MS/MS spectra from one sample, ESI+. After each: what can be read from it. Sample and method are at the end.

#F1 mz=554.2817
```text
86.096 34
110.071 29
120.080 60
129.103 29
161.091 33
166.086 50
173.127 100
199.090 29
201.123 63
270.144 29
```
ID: Likely formula C25H39N5O9 ([M+H]+, ion C25H40N5O9+). Confidence 0.79. Eluted at 3.4 min.
Peaks: 86.096 C5H12N+; 110.071 C5H8N3+; 120.080 C8H10N+; 129.103 C6H13N2O+; 161.091 C6H13N2O3+; 166.086 C9H12NO2+; 173.127 C8H17N2O2+; 201.123 C9H17N2O3+; 270.144 C12H20N3O4+

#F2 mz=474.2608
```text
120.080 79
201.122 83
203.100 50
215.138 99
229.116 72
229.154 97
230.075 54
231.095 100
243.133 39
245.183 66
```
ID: Low-mass fragments fit 120.080 C8H10N+. Eluted at 3.4 min.

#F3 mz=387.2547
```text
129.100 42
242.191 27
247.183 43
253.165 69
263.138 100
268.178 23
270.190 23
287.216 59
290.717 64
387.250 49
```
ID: Unassigned. Eluted at 3.4 min.

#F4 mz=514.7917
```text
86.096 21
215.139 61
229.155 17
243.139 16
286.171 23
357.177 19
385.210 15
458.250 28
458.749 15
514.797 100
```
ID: Low-mass fragments fit 86.096 C5H12N+. Eluted at 3.5 min.

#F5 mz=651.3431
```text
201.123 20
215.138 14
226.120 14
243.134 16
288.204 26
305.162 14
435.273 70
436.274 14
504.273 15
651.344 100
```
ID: Best ion formula, uncertain: C29H47N8O9+. This scan alone may not settle the call. Confidence 0.72. Eluted at 3.5 min.
Peaks: 201.123 C9H17N2O3+; 215.138 C10H19N2O3+; 651.344 C29H47N8O9+ precursor

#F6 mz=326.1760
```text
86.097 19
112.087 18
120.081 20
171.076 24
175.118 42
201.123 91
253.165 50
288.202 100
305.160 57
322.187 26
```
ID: Low-mass fragments fit 112.087 C5H10N3+, 86.097 C5H12N+. Eluted at 3.5 min.

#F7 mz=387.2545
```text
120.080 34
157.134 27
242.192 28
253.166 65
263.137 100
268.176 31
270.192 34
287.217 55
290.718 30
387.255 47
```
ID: No annotation. Eluted at 3.5 min.

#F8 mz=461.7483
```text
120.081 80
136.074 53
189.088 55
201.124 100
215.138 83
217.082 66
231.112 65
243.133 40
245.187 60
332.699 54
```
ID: Low-mass fragments fit 120.081 C8H10N+. Eluted at 3.5 min.

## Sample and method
Source: Homo sapiens
Instrument: maXis
Preparation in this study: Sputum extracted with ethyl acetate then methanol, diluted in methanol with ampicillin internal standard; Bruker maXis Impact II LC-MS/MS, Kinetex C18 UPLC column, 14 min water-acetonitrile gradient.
Run details: material: sputum; extract: ethyl acetate and methanol; clinical group: cystic fibrosis; method: Bruker maXis Impact II, C18 reversed-phase LC-MS/MS
Title: Longitudinal CF Sputum Samples
Keywords: Cystic Fibrosis
MassIVE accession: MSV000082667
